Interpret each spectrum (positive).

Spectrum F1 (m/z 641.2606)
(641.2607,100) (C35H37N4O8+ precursor)
(563.2707,83)
(554.2526,70)
(623.2502,57) (C35H35N4O7+ (H2O lost))
(537.2532,49) (C32H33N4O4+)
(109.1013,41) (C8H13+)
(505.2231,39)
(467.2081,29)
(581.2391,28) (C33H33N4O6+ (C2H4O2 lost))
(506.2285,24) (C28H32N3O6+)
(95.0856,21) (C7H11+)
(423.2175,20)
(509.2535,18)
(582.2429,18)
(121.1013,17)
(101.0711,15) (C4H9N2O+)
(424.2256,15)
(510.2611,14) (C31H34N4O3+•)
(555.2568,13)
(107.0857,13) (C8H11+)
(145.1011,13) (C11H13+)
(595.2562,12) (C34H35N4O6+ (CH2O2 lost))
(133.1013,12) (C10H13+)
(404.1985,11) (C24H26N3O3+)
(119.0856,11) (C9H11+)
(59.0609,11) (C2H7N2+)
(538.2529,11)
(81.0701,11) (C6H9+)
Call: Ion formula probably C35H37N4O8+. RT 5.3 min.

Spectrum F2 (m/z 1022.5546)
(83.0493,100) (C5H7O+)
(183.1018,20) (C10H15O3+)
(101.0599,18) (C5H9O2+)
(69.0339,18) (C4H5O+)
(169.0861,17) (C9H13O3+)
(115.0755,9) (C6H11O2+)
(55.0547,7) (C4H7+)
(201.1120,4) (C10H17O4+)
Call: Ion formula probably C49H84NO21+. RT 5.3 min.

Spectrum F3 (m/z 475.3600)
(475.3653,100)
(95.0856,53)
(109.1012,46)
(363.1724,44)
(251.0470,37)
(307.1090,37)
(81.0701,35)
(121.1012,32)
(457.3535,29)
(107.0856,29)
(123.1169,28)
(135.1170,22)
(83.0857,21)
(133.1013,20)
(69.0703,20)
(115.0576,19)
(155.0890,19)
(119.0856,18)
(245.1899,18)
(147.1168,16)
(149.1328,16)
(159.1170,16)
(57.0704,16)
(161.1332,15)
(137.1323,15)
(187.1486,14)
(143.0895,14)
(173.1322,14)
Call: Ion formula probably C29H48NO4+. What was isolated is the M+1 isotope of that ion. RT 5.4 min.

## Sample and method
Source given for the study: environmental samples
Mass spectrometer: Q Exactive
Preparation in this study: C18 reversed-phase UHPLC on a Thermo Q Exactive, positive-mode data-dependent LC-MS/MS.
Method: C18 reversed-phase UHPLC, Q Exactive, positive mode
Study: EMP 500 Metabolomics
